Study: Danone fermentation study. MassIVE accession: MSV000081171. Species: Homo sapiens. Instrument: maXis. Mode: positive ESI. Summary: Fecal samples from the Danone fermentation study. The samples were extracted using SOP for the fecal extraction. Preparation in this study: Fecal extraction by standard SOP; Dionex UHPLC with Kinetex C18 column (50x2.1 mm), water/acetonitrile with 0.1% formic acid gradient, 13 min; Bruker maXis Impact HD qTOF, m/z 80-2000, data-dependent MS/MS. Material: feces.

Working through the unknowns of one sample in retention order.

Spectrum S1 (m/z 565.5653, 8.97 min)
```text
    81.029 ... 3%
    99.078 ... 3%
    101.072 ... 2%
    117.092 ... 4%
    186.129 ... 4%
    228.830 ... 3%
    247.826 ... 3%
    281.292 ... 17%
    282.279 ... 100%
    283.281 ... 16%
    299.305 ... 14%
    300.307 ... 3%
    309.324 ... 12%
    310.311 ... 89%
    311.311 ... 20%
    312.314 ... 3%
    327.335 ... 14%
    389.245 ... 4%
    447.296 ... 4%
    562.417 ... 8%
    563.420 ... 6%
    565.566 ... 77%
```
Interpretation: The ion is C36H73N2O2+. This scan alone may not settle the call.

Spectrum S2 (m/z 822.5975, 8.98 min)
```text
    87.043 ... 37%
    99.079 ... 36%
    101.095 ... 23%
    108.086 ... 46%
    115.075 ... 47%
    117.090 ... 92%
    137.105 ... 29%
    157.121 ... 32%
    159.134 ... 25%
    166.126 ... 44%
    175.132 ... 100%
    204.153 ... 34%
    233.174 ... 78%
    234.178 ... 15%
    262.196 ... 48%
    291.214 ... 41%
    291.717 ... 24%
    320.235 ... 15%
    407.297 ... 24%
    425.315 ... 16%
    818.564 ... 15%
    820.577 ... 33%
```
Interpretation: By mass alone: 115.075 C6H11O2+, 101.095 C6H13O+. No confident formula. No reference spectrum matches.

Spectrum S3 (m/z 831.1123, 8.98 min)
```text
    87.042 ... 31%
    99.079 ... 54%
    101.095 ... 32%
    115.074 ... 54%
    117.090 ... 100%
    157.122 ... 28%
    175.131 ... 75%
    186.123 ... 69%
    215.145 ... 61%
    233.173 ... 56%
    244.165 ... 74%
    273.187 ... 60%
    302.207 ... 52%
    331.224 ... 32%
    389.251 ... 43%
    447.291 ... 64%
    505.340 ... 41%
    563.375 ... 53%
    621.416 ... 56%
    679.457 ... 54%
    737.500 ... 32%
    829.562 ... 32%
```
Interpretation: By mass alone: 157.122 C9H17O2+, 117.090 C6H13O2+. No confident formula. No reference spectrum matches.

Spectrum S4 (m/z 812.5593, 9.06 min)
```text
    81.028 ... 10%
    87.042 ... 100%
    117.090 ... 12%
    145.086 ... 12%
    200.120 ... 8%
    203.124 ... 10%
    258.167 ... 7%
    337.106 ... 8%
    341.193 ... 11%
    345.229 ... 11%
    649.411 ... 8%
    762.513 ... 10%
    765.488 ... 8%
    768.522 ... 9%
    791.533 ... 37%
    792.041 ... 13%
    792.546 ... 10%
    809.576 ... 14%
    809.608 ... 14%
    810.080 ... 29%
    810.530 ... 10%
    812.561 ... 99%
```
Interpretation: By mass alone: 145.086 C7H13O3+, 117.090 C6H13O2+. No confident formula. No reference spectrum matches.

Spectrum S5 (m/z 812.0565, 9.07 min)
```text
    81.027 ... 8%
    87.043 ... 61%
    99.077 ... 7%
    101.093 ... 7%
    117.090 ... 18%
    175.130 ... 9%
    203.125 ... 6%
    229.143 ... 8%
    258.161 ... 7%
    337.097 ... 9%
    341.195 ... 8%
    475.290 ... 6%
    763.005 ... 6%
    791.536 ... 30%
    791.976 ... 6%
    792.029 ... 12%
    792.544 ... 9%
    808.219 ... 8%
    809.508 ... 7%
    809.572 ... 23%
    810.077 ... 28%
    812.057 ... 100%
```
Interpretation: By mass alone: 117.090 C6H13O2+, 87.043 C4H7O2+. No confident formula. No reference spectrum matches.

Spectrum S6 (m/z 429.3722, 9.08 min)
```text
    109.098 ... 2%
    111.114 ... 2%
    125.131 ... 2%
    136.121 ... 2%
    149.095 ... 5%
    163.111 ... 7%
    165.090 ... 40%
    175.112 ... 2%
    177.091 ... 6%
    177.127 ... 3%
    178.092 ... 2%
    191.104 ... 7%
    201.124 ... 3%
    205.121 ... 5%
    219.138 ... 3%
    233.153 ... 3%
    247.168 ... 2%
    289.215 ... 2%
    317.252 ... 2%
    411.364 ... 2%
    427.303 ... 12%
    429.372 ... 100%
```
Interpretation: Likely formula C29H48O2 ([M+H]+, ion C29H49O2+). Class: Prenol lipids.
Candidates for C29H48O2 [M+H]+, with the chance of each: Cc1c(C)c2c(c(C)c1O)CCC(C)(C=CCC(C)CCCC(C)CCCC(C)C)O2, p=0.25; Cc1c(C)c2c(c(C)c1O)CCC(C)(CCCC(C)CCCC(C)CCC1CC1C)O2, p=0.04; C=C(C)C(CCC(C)CCCC(C)C)CCC1(C)CCc2c(C)c(O)c(C)c(C)c2O1, p=0.03; none of these, p=0.68
Fragment ions: m/z 125.131 C9H17+; m/z 149.095 C10H13O+; m/z 163.111 C11H15O+; m/z 165.090 C10H13O2+; m/z 177.091 C11H13O2+; m/z 177.127 C12H17O+; m/z 205.121 C13H17O2+; m/z 219.138 C14H19O2+; m/z 233.153 C15H21O2+; m/z 247.168 C16H23O2+; m/z 289.215 C19H29O2+; m/z 429.372 precursor

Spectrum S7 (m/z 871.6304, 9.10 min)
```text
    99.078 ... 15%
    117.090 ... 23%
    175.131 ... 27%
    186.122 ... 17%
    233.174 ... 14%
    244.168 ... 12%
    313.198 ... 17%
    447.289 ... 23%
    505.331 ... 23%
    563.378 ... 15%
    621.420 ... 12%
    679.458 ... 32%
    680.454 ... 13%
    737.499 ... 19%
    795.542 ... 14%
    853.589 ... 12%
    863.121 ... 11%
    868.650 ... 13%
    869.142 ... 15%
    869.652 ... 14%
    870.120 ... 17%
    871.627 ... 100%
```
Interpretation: By mass alone: 117.090 C6H13O2+. No confident formula. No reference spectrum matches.

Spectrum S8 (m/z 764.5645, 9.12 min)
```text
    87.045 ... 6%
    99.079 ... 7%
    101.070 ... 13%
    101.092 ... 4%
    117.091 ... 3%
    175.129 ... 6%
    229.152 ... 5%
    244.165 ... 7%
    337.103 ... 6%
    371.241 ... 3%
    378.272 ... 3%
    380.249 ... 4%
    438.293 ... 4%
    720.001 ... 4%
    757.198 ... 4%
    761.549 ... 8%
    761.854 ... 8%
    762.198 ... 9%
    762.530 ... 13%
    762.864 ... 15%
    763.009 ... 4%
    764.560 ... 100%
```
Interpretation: Ion formula probably C42H79NNaO9+. This ion alone may not settle the call.
